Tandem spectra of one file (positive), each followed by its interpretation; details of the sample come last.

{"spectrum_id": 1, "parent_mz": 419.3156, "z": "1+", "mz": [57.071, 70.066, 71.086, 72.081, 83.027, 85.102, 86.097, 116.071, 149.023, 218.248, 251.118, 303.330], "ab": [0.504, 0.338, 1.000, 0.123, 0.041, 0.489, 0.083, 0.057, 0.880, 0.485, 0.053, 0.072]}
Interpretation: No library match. No confident formula. Fragments with one fitting formula: 116.071 C5H10NO2+, 86.097 C5H12N+, 85.102 C6H13+, 71.086 C5H11+, 70.066 C4H8N+. Possible markers: 70.066 (proline immonium). Eluted at 2.7 min.

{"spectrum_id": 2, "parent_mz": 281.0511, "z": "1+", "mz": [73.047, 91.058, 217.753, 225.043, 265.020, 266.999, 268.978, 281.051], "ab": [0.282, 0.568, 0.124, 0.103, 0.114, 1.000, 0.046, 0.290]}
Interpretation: Likely siloxane background ion. Eluted at 2.8 min.

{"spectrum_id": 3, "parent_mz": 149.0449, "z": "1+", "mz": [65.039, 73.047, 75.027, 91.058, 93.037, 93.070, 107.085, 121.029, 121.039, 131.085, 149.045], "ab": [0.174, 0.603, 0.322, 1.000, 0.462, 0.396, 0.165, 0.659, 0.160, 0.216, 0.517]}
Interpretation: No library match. No confident formula. Eluted at 2.8 min.

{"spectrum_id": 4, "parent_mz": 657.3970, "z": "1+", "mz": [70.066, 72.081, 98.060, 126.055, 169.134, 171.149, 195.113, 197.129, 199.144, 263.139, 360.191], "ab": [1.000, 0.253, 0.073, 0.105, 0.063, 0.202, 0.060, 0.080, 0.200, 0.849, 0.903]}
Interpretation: [M+H]+ of C34H52N6O7; a weak lead is CC(C)C(N)C(=O)NC(C(=O)NC(C(=O)N1CCCC1C(=O)N1CCCC1C(=O)NC(Cc1ccccc1)C(=O)O)C(C)C)C(C)C or something close to it. Class: Polypeptides. Eluted at 2.8 min.
Chance of each structure for C34H52N6O7 [M+H]+: 0.68 CC(C)C(N)C(=O)NC(C(=O)NC(C(=O)N1CCCC1C(=O)N1CCCC1C(=O)NC(Cc1ccccc1)C(=O)O)C(C)C)C(C)C; 0.32 something else
Annotated peaks: 70.066 C4H8N+; 72.081 C4H10N+; 98.060 C5H8NO+; 126.055 C6H8NO2+; 169.134 C9H17N2O+; 171.149 C9H19N2O+; 195.113 C10H15N2O2+; 197.129 C10H17N2O2+; 199.144 C10H19N2O2+; 263.139 C14H19N2O3+

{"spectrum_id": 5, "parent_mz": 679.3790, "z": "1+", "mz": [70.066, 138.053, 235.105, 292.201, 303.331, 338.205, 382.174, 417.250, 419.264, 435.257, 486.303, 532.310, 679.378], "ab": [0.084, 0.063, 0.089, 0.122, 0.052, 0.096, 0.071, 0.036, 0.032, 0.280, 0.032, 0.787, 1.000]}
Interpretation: [M+Na]+ of C34H52N6O7; probably CC(C)C(N)C(=O)NC(C(=O)NC(C(=O)N1CCCC1C(=O)N1CCCC1C(=O)NC(Cc1ccccc1)C(=O)O)C(C)C)C(C)C or a near isomer. Class: Polypeptides. Eluted at 2.8 min.
Chance of each structure for C34H52N6O7 [M+Na]+: 0.75 CC(C)C(N)C(=O)NC(C(=O)NC(C(=O)N1CCCC1C(=O)N1CCCC1C(=O)NC(Cc1ccccc1)C(=O)O)C(C)C)C(C)C; 0.25 something else
Annotated peaks: 70.066 C4H8N+; 138.053 C5H9NNaO2+; 235.105 C10H16N2NaO3+; 292.201 C14H27N3NaO2+; 382.174 C19H25N3NaO4+; 417.250 C22H33N4O4+; 419.264 C20H36N4NaO4+; 532.310 C25H43N5NaO6+; 679.378 C34H52N6NaO7+ precursor

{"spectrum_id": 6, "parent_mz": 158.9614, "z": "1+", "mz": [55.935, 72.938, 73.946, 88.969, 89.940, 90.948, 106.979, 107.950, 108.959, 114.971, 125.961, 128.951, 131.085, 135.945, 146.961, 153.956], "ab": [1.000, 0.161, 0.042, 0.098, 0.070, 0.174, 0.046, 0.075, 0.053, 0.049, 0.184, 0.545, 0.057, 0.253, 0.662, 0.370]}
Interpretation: Likely inorganic or metal-containing ion. Eluted at 2.8 min.

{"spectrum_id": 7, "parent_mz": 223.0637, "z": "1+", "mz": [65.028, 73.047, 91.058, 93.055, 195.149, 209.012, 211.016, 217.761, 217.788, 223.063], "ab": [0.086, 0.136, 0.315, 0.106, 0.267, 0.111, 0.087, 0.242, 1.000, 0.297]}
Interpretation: Likely siloxane background ion. A better scan would help confirm this. Eluted at 2.8 min.

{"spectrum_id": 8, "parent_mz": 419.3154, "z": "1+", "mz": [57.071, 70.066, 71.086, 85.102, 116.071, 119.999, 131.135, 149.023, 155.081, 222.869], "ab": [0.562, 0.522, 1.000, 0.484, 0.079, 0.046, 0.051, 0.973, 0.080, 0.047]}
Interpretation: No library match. No confident formula. Fragments with one fitting formula: 155.081 C7H11N2O2+, 116.071 C5H10NO2+, 85.102 C6H13+, 71.086 C5H11+, 70.066 C4H8N+, 57.071 C4H9+. Possible markers: 70.066 (proline immonium). Eluted at 2.8 min.

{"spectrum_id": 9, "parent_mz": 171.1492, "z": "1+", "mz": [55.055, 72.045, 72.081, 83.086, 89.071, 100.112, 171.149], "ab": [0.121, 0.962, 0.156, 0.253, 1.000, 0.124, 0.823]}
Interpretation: C9H19N2O+; most likely C9H18N2O as [M+H]+. No structure assigned. Eluted at 2.8 min.
Chance of each structure for C9H18N2O [M+H]+: 0.28 3-Cyclohexyl-1,1-dimethylurea, CN(C)C(=O)NC1CCCCC1; 0.72 something else
Annotated peaks: 55.055 C4H7+; 72.045 C3H6NO+; 72.081 C4H10N+; 83.086 C6H11+; 89.071 C3H9N2O+; 100.112 C6H14N+; 171.149 C9H19N2O+ precursor

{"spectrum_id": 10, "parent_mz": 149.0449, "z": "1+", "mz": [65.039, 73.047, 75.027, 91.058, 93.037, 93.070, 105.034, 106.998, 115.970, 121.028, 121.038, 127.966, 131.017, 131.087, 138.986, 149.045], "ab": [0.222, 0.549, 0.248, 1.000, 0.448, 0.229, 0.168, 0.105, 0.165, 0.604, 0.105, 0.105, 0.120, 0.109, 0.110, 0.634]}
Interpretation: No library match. No confident formula. Neutral losses: C3H6 to 106.998. Eluted at 2.9 min.

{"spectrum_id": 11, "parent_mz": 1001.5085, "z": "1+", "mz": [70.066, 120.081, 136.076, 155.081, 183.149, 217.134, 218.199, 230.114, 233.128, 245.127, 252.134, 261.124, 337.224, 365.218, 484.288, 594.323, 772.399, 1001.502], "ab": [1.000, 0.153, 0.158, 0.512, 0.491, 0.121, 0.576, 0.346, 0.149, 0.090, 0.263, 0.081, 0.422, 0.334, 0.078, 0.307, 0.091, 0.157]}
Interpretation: [M+H]+ of C50H68N10O12; a weak lead is CCC(C)C(NC(=O)C1CCCN1C(=O)CNC(=O)C1CCCN1C(=O)C(Cc1ccccc1)NC(=O)C1CCCN1C(=O)C(N)Cc1ccc(O)cc1)C(=O)N1CCCC1C(=O)NC(CC(N)=O)C(=O)O or something close to it. Eluted at 2.9 min.
Chance of each structure for C50H68N10O12 [M+H]+: 0.41 CCC(C)C(NC(=O)C1CCCN1C(=O)CNC(=O)C1CCCN1C(=O)C(Cc1ccccc1)NC(=O)C1CCCN1C(=O)C(N)Cc1ccc(O)cc1)C(=O)N1CCCC1C(=O)NC(CC(N)=O)C(=O)O; 0.59 something else
Annotated peaks: 70.066 C4H8N+; 120.081 C8H10N+; 136.076 C8H10NO+; 155.081 C7H11N2O2+; 183.149 C10H19N2O+; 217.134 C13H17N2O+; 218.199 C9H24N5O+; 230.114 C9H16N3O4+; 233.128 C11H15N5O+•; 252.134 C12H18N3O3+; 261.124 C14H17N2O3+; 337.224 C17H29N4O3+; 1001.502 C50H69N10O12+ precursor

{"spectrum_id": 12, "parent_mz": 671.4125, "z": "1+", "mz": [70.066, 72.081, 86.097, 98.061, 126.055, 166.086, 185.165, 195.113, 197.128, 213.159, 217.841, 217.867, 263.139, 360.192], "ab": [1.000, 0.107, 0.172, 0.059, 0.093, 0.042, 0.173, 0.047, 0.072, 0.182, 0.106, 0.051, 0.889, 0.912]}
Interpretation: C35H55N6O7+; most likely C35H54N6O7 as [M+H]+. No structure assigned. Class: Polypeptides. Eluted at 2.9 min.
Annotated peaks: 70.066 C4H8N+; 72.081 C4H10N+; 86.097 C5H12N+; 98.061 C5H8NO+; 126.055 C6H8NO2+; 166.086 C9H12NO2+; 185.165 C10H21N2O+; 195.113 C10H15N2O2+; 197.128 C10H17N2O2+; 213.159 C11H21N2O2+; 263.139 C14H19N2O3+; 360.192 C19H26N3O4+

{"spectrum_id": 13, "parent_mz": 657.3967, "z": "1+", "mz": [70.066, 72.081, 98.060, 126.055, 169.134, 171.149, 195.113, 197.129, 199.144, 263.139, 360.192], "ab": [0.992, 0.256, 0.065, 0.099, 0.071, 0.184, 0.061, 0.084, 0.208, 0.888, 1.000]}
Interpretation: [M+H]+ of C34H52N6O7; a weak lead is CC(C)C(N)C(=O)NC(C(=O)NC(C(=O)N1CCCC1C(=O)N1CCCC1C(=O)NC(Cc1ccccc1)C(=O)O)C(C)C)C(C)C or something close to it. Class: Polypeptides. Eluted at 2.9 min.
Chance of each structure for C34H52N6O7 [M+H]+: 0.68 CC(C)C(N)C(=O)NC(C(=O)NC(C(=O)N1CCCC1C(=O)N1CCCC1C(=O)NC(Cc1ccccc1)C(=O)O)C(C)C)C(C)C; 0.32 something else
Annotated peaks: 70.066 C4H8N+; 72.081 C4H10N+; 98.060 C5H8NO+; 126.055 C6H8NO2+; 169.134 C9H17N2O+; 171.149 C9H19N2O+; 195.113 C10H15N2O2+; 197.129 C10H17N2O2+; 199.144 C10H19N2O2+; 263.139 C14H19N2O3+; 360.192 C19H26N3O4+

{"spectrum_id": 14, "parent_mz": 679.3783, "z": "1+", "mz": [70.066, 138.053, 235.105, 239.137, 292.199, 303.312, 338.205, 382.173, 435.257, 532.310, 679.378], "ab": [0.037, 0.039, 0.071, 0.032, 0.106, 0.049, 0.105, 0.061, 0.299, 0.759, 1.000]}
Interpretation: [M+Na]+ of C34H52N6O7; probably CC(C)C(N)C(=O)NC(C(=O)NC(C(=O)N1CCCC1C(=O)N1CCCC1C(=O)NC(Cc1ccccc1)C(=O)O)C(C)C)C(C)C or a near isomer. Class: Polypeptides. Eluted at 2.9 min.
Chance of each structure for C34H52N6O7 [M+Na]+: 0.75 CC(C)C(N)C(=O)NC(C(=O)NC(C(=O)N1CCCC1C(=O)N1CCCC1C(=O)NC(Cc1ccccc1)C(=O)O)C(C)C)C(C)C; 0.25 something else
Annotated peaks: 70.066 C4H8N+; 138.053 C5H9NNaO2+; 235.105 C10H16N2NaO3+; 239.137 C10H20N2NaO3+; 303.312 C16H39N4O+; 382.173 C16H24N5O6+; 532.310 C25H43N5NaO6+; 679.378 C34H52N6NaO7+ precursor

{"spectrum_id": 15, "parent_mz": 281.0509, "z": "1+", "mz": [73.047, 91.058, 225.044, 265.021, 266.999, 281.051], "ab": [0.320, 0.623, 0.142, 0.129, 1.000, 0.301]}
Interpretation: Likely siloxane background ion. Eluted at 3.0 min.

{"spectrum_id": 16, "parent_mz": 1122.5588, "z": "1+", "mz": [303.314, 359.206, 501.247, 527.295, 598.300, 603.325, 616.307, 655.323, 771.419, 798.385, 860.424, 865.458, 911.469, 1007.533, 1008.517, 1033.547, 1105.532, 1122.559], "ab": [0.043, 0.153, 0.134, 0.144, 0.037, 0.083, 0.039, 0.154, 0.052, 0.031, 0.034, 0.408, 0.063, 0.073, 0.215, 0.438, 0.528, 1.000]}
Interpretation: C55H77N11NaO13+; most likely C55H77N11O13 as [M+Na]+. No structure assigned. Class: Carboxylic acids and derivatives. This ion alone may not settle the call. Eluted at 3.0 min.
Annotated peaks: 1007.533 C51H72N10NaO10+; 1105.532 C55H74N10NaO13+; 1122.559 C55H77N11NaO13+ precursor

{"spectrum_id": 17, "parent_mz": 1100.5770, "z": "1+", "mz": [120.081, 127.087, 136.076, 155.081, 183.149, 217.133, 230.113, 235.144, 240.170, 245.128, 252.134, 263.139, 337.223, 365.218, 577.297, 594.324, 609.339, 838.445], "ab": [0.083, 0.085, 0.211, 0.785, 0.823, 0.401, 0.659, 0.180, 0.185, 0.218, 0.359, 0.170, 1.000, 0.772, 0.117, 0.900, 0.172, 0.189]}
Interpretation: [M+H]+ of C55H77N11O13; a weak lead is CCC(C)C(NC(=O)C1CCCN1C(=O)CNC(=O)C1CCCN1C(=O)C(Cc1ccccc1)NC(=O)C1CCCN1C(=O)C(Cc1ccc(O)cc1)NC(=O)C(N)C(C)C)C(=O)N1CCCC1C(=O)NC(CC(N)=O)C(=O)O or something close to it. Class: Carboxylic acids and derivatives. Eluted at 3.0 min.
Chance of each structure for C55H77N11O13 [M+H]+: 0.20 CCC(C)C(NC(=O)C1CCCN1C(=O)CNC(=O)C1CCCN1C(=O)C(Cc1ccccc1)NC(=O)C1CCCN1C(=O)C(Cc1ccc(O)cc1)NC(=O)C(N)C(C)C)C(=O)N1CCCC1C(=O)NC(CC(N)=O)C(=O)O; 0.80 something else
Annotated peaks: 120.081 C8H10N+; 127.087 C6H11N2O+; 136.076 C8H10NO+; 155.081 C7H11N2O2+; 183.149 C10H19N2O+; 217.133 C13H17N2O+; 230.113 C9H16N3O4+; 235.144 C13H19N2O2+; 240.170 C12H22N3O2+; 245.128 C14H17N2O2+; 252.134 C12H18N3O3+; 263.139 C14H19N2O3+

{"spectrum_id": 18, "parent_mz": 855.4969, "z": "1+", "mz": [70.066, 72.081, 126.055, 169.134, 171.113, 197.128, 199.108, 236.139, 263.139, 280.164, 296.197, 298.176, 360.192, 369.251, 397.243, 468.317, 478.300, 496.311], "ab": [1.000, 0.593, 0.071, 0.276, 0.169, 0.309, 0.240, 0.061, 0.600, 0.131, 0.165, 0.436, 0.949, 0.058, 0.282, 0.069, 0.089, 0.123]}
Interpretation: [M+H]+ of C43H66N8O10; a weak lead is CC(C)C(NC(=O)C(NC(=O)C1CCCN1C(=O)C(N)C(C)O)C(C)C)C(=O)NC(C(=O)N1CCCC1C(=O)N1CCCC1C(=O)NC(Cc1ccccc1)C(=O)O)C(C)C or something close to it. Class: Polypeptides. Eluted at 3.0 min.
Chance of each structure for C43H66N8O10 [M+H]+: 0.51 CC(C)C(NC(=O)C(NC(=O)C1CCCN1C(=O)C(N)C(C)O)C(C)C)C(=O)NC(C(=O)N1CCCC1C(=O)N1CCCC1C(=O)NC(Cc1ccccc1)C(=O)O)C(C)C; 0.49 something else
Annotated peaks: 70.066 C4H8N+; 72.081 C4H10N+; 126.055 C6H8NO2+; 169.134 C9H17N2O+; 171.113 C8H15N2O2+; 197.128 C10H17N2O2+; 199.108 C9H15N2O3+; 236.139 C12H18N3O2+; 263.139 C14H19N2O3+; 296.197 C15H26N3O3+; 298.176 C14H24N3O4+; 360.192 C19H26N3O4+; 397.243 C18H37O9+; 478.300 C19H40N7O7+

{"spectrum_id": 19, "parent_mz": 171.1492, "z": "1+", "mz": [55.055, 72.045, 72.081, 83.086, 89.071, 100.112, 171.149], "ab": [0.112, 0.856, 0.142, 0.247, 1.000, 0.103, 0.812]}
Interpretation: C9H19N2O+; most likely C9H18N2O as [M+H]+. No structure assigned. Eluted at 3.0 min.
Chance of each structure for C9H18N2O [M+H]+: 0.28 3-Cyclohexyl-1,1-dimethylurea, CN(C)C(=O)NC1CCCCC1; 0.72 something else
Annotated peaks: 55.055 C4H7+; 72.045 C3H6NO+; 72.081 C4H10N+; 83.086 C6H11+; 89.071 C3H9N2O+; 100.112 C6H14N+; 171.149 C9H19N2O+ precursor

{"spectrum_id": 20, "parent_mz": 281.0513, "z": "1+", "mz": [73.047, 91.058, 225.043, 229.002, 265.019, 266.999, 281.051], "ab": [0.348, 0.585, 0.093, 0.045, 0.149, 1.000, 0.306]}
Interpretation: Likely siloxane background ion. Eluted at 3.1 min.

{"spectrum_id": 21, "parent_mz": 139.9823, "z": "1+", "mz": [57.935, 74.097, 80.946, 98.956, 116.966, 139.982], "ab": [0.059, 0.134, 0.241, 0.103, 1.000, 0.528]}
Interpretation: Likely inorganic or metal-containing ion. Eluted at 3.1 min.

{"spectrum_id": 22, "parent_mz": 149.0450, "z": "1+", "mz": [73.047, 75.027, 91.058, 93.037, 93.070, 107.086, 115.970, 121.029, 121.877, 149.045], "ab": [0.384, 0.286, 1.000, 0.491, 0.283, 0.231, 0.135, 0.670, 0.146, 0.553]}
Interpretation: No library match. No confident formula. Eluted at 3.1 min.

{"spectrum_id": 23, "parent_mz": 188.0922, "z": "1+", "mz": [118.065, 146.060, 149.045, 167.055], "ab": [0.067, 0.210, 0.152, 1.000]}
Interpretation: Likely siloxane background ion. Eluted at 3.1 min.

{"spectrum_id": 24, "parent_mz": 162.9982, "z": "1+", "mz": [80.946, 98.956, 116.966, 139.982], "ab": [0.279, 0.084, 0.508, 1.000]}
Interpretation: Likely inorganic or metal-containing ion. Eluted at 3.1 min.

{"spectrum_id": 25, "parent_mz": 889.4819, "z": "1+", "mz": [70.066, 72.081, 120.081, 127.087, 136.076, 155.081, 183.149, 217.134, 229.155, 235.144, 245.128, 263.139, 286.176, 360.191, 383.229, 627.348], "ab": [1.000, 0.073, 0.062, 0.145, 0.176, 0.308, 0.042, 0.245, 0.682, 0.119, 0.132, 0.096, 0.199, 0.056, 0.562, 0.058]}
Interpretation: [M+H]+ of C46H64N8O10; a weak lead is CCC(C)C(NC(=O)C1CCCN1C(=O)CNC(=O)C1CCCN1C(=O)C(Cc1ccccc1)NC(=O)C1CCCN1C(=O)C(Cc1ccc(O)cc1)NC(=O)C(N)C(C)C)C(=O)O or something close to it. Class: Carboxylic acids and derivatives. Eluted at 3.1 min.
Chance of each structure for C46H64N8O10 [M+H]+: 0.23 CCC(C)C(NC(=O)C1CCCN1C(=O)CNC(=O)C1CCCN1C(=O)C(Cc1ccccc1)NC(=O)C1CCCN1C(=O)C(Cc1ccc(O)cc1)NC(=O)C(N)C(C)C)C(=O)O; 0.03 CCC(C)C(NC(=O)C1CCCN1C(=O)CNC(=O)C1CCCN1C(=O)C(Cc1ccccc1)NC(=O)C1CCCN1C(=O)C(NC(=O)C(N)Cc1ccc(O)cc1)C(C)C)C(=O)O (in silico); 0.74 something else
Annotated peaks: 70.066 C4H8N+; 72.081 C4H10N+; 120.081 C8H10N+; 127.087 C6H11N2O+; 136.076 C8H10NO+; 155.081 C7H11N2O2+; 183.149 C10H19N2O+; 217.134 C13H17N2O+; 229.155 C11H21N2O3+; 235.144 C13H19N2O2+; 245.128 C14H17N2O2+; 263.139 C14H19N2O3+; 286.176 C13H24N3O4+; 360.191 C19H26N3O4+

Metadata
The study covers: Botrytis cinerea, Bacillus subtilis
Instrument: Q Exactive HF
Run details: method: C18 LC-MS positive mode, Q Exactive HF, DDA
Study: Botrytis-Bacillus - Interaction
Accession: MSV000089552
